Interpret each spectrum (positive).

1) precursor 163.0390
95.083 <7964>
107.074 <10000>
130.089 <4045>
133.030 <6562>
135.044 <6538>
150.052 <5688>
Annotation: Ion formula probably C9H7O3+. This scan alone may not settle the call. Some main peaks are unassigned, so the spectrum may be mixed. Eluted at 16.4 min. Collision energy 15.

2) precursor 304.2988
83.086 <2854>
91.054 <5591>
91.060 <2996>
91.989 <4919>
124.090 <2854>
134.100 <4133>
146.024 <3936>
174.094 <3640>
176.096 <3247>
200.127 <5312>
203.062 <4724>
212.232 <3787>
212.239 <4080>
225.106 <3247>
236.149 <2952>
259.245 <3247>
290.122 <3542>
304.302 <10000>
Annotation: Ion formula C21H38N+; adduct and structure open. This scan alone may not settle the call. Some main peaks are unassigned, so the spectrum may be mixed. Eluted at 16.4 min. Collision energy 15.

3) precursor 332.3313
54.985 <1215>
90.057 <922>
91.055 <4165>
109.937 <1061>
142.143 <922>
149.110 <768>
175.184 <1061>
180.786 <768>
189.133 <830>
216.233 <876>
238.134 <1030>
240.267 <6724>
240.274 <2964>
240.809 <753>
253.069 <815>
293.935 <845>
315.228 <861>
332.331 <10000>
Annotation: [M]+ of C23H42N; a weak lead is Benzyl-dimethyl-tetradecylammonium, CCCCCCCCCCCCCC[N+](C)(C)Cc1ccccc1 or something close to it. Eluted at 16.4 min. Collision energy 15.

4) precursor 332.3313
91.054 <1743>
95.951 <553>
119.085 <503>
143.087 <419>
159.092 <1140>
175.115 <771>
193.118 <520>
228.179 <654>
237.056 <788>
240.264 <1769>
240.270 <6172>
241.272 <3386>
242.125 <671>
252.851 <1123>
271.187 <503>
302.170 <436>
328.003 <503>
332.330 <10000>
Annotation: [M]+ of C23H42N; a weak lead is Benzyl-dimethyl-tetradecylammonium, CCCCCCCCCCCCCC[N+](C)(C)Cc1ccccc1 or something close to it. Eluted at 16.4 min. Collision energy 15.

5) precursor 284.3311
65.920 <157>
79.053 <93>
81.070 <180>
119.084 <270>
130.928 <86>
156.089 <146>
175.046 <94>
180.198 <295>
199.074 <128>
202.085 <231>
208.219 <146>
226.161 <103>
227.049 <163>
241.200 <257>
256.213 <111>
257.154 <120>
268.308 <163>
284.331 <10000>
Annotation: Low-mass fragments fit 81.070 C6H9+. Eluted at 16.5 min. Collision energy 15.

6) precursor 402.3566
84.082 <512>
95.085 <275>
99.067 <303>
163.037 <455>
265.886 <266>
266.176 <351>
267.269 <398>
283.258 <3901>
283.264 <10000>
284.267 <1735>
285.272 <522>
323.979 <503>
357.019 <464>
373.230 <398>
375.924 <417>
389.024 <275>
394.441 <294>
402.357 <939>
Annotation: Ion formula probably C23H48NO4+. This spectrum alone may not be enough to confirm it. Eluted at 16.5 min. Collision energy 15.
Peak formulas, by exact mass: 84.082 C5H10N+ | 283.264 C18H35O2+ | 402.357 precursor
Structure candidates for C23H48NO4 [M]+, most likely first: 2-hexadecanoyloxyethyl-bis(2-hydroxyethyl)-methylazanium, CCCCCCCCCCCCCCCC(=O)OCC[N+](C)(CCO)CCO: 0.37 | other: 0.63

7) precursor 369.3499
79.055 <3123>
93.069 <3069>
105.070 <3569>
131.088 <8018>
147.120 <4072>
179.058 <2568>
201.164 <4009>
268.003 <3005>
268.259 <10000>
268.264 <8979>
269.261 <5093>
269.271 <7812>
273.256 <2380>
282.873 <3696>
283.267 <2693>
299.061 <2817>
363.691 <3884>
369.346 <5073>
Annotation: Ion formula probably C27H45+. This spectrum alone may not be enough to confirm it. Some main peaks are unassigned, so the spectrum may be mixed. Eluted at 16.5 min. Collision energy 15.

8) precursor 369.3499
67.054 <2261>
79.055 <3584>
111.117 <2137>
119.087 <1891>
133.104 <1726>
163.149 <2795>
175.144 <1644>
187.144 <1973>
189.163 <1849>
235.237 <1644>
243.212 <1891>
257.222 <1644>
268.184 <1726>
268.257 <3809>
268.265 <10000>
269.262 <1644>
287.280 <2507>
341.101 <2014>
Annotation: Low-mass fragments fit 163.149 C12H19+, 111.117 C8H15+, 79.055 C6H7+. Eluted at 16.5 min. Collision energy 15.

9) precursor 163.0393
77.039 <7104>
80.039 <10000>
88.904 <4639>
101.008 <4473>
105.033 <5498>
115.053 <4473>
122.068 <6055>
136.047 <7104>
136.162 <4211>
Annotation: Ion formula C9H7O3+; adduct and structure open. This scan alone may not settle the call. Some main peaks are unassigned, so the spectrum may be mixed. Eluted at 16.6 min. Collision energy 15.

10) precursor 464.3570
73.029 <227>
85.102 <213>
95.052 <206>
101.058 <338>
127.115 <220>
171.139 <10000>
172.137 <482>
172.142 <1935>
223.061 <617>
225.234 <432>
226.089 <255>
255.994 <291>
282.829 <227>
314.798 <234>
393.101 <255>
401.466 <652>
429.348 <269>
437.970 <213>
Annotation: Likely Tetraethylene glycol di(2-ethylhexanoate), CCCCC(CC)C(=O)OCCOCCOCCOCCOC(=O)C(CC)CCCC or a close isomer (C24H46O7, [M+NH4]+). Eluted at 16.6 min. Collision energy 15.
Peak formulas, by exact mass: 171.139 C10H19O2+
Structure candidates for C24H46O7 [M+NH4]+, most likely first: Tetraethylene glycol di(2-ethylhexanoate), CCCCC(CC)C(=O)OCCOCCOCCOCCOC(=O)C(CC)CCCC: 0.43 | CCCCCCCC(=O)OCCOCCOCCOCCOC(=O)C(CC)CCCC: 0.05 | CC(C)CCCCC(=O)OCCOCCOCCOCCOC(=O)CCCCC(C)C: 0.04 | 2-[2-[2-(2-octanoyloxyethoxy)ethoxy]ethoxy]ethyl octanoate, CCCCCCCC(=O)OCCOCCOCCOCCOC(=O)CCCCCCC: 0.04 | other: 0.44

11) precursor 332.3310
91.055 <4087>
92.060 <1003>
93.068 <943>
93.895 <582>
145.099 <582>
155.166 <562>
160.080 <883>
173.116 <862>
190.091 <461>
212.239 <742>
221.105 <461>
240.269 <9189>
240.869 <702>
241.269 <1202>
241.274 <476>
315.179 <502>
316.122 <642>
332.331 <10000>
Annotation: [M]+ of C23H42N; a weak lead is Benzyl-dimethyl-tetradecylammonium, CCCCCCCCCCCCCC[N+](C)(C)Cc1ccccc1 or something close to it. Likely class: Benzene and substituted derivatives. This scan alone may not settle the call. Eluted at 16.6 min. Collision energy 15.
Peak formulas, by exact mass: 91.055 C7H7+ | 93.068 C7H9+ | 145.099 C11H13+ | 240.269 C16H34N+ | 332.331 precursor
Structure candidates, most likely first: Benzyl-dimethyl-tetradecylammonium, CCCCCCCCCCCCCC[N+](C)(C)Cc1ccccc1 as [M]+: 0.52 | N-benzylhexadecan-1-amine, CCCCCCCCCCCCCCCCNCc1ccccc1 as [M+H]+: 0.08 | Piptamine(antibiotic), CCCCCCCCCCCCCCCN(C)Cc1ccccc1 as [M+H]+: 0.05 | other: 0.35

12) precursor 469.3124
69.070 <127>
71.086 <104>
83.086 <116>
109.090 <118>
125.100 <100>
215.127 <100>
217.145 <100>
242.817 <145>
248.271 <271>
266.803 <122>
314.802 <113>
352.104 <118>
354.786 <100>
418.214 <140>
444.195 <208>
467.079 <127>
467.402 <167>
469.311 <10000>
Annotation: Ion formula probably C24H46NaO7+. Another ion of the same compound would help confirm this. Eluted at 16.6 min. Collision energy 15.

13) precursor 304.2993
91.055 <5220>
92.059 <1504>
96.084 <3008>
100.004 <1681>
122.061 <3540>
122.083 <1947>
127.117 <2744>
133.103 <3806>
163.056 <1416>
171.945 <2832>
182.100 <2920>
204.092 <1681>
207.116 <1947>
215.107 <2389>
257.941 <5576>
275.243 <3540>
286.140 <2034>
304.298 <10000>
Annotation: Ion formula probably C21H38N+. This scan alone may not settle the call. Some main peaks are unassigned, so the spectrum may be mixed. Eluted at 16.6 min. Collision energy 15.

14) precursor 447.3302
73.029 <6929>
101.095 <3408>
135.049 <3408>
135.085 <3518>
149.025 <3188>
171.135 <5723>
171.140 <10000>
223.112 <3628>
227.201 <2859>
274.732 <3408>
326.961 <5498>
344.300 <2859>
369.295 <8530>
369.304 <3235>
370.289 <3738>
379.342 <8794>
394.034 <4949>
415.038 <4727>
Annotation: Ion formula probably C24H47O7+. Another ion of the same compound would help confirm this. Some main peaks are unassigned, so the spectrum may be mixed. Eluted at 16.7 min. Collision energy 15.

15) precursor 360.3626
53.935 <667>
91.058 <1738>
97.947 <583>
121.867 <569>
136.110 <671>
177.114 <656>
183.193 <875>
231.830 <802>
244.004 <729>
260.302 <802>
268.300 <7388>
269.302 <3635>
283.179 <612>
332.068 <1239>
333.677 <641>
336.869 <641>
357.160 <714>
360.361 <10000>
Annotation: [M]+ of C25H46N; a weak lead is Cetalkonium, CCCCCCCCCCCCCCCC[N+](C)(C)Cc1ccccc1 or something close to it. Eluted at 16.7 min. Collision energy 15.

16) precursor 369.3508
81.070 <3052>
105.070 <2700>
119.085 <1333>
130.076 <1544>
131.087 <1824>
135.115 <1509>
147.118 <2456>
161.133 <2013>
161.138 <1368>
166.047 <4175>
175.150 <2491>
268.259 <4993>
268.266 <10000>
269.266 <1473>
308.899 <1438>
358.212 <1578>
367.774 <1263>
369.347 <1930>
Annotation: Low-mass fragments fit 161.138 C6H17N4O+, 81.070 C6H9+. Eluted at 16.7 min. Collision energy 15.

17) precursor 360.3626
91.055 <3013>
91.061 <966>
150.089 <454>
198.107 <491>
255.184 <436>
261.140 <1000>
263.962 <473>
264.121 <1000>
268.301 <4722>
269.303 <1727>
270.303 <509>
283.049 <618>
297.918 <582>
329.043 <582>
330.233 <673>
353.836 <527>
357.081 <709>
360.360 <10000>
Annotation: [M]+ of C25H46N; a weak lead is Cetalkonium, CCCCCCCCCCCCCCCC[N+](C)(C)Cc1ccccc1 or something close to it. Eluted at 16.7 min. Collision energy 15.

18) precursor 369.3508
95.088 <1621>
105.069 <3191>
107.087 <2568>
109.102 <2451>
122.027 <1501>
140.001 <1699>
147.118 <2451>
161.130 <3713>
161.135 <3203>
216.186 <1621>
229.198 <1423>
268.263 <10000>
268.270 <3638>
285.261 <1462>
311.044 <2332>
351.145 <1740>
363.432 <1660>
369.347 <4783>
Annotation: Ion formula probably C27H45+. This spectrum alone may not be enough to confirm it. Some main peaks are unassigned, so the spectrum may be mixed. Eluted at 16.7 min. Collision energy 15.

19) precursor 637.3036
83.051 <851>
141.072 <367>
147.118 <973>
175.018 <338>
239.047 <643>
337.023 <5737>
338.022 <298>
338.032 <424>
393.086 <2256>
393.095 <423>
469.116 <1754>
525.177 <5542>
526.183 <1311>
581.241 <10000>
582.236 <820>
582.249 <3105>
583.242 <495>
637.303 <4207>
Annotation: Ion formula probably C33H51O8P2+. Another ion of the same compound would help confirm this. Eluted at 16.7 min. Collision energy 15.
Peak formulas, by exact mass: 147.118 C11H15+ | 393.086 C15H23O8P2+ | 469.116 C21H27O8P2+ | 525.177 C25H35O8P2+ | 581.241 C29H43O8P2+ | 637.303 precursor

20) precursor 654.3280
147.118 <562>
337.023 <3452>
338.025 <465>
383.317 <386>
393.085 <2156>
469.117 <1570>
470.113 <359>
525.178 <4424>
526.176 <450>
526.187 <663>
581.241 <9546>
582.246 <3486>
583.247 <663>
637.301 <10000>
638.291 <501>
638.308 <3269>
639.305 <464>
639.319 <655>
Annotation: [M+NH4]+ of C33H50O8P2; best candidate, uncertain: CC(C)(C)c1ccc(OP2(=O)OCC3(CO2)COP(=O)(Oc2ccc(C(C)(C)C)cc2C(C)(C)C)OC3)c(C(C)(C)C)c1. This scan alone may not settle the call. Eluted at 16.7 min. Collision energy 15.
Peak formulas, by exact mass: 147.118 C11H15+ | 393.085 C15H23O8P2+ | 469.117 C21H27O8P2+ | 525.178 C25H35O8P2+ | 526.176 C24H34NO8P2+ | 581.241 C29H43O8P2+ | 637.301 C33H51O8P2+ | 638.291 C32H50NO8P2+
Structure candidates for C33H50O8P2 [M+NH4]+, most likely first: CC(C)(C)c1ccc(OP2(=O)OCC3(CO2)COP(=O)(Oc2ccc(C(C)(C)C)cc2C(C)(C)C)OC3)c(C(C)(C)C)c1: 0.60 | other: 0.40

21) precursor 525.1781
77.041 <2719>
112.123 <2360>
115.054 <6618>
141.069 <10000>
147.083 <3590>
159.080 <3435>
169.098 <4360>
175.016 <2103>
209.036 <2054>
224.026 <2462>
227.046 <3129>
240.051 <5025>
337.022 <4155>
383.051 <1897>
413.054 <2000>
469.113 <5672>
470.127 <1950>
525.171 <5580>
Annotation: Candidate ion formulas, none certain: C26H29N4O6S+ (score 0.16, explains 96%). Neutral losses: C4H8 to 469.113. Eluted at 16.7 min. Collision energy 15.

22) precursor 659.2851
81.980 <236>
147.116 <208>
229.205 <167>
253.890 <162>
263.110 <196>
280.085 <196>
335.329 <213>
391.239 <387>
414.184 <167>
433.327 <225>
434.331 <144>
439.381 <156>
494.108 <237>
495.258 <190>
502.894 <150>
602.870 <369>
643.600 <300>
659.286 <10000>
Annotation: Ion formula probably C33H50NaO8P2+. Another ion of the same compound would help confirm this. Eluted at 16.7 min. Collision energy 15.

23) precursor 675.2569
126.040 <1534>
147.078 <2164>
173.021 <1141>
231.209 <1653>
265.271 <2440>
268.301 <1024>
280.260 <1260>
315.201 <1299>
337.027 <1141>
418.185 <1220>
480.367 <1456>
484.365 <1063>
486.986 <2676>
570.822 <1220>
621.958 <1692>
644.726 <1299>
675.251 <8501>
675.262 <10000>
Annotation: Ion formula probably C33H50KO8P2+. Another ion of the same compound would help confirm this. Eluted at 16.7 min. Collision energy 15.

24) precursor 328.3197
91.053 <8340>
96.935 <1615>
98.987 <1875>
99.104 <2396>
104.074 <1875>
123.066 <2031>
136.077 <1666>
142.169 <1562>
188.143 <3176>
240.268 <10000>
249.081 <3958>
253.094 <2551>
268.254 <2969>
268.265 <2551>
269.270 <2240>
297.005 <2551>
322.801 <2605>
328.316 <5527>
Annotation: Ion formula probably C20H42NO2+. Eluted at 16.7 min. Collision energy 15.

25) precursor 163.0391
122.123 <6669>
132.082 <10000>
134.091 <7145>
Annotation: Ion formula C9H7O3+; adduct and structure open. This scan alone may not settle the call. Some main peaks are unassigned, so the spectrum may be mixed. Eluted at 16.8 min. Collision energy 15.

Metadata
Instrument: Waters SYNAPT G2-S
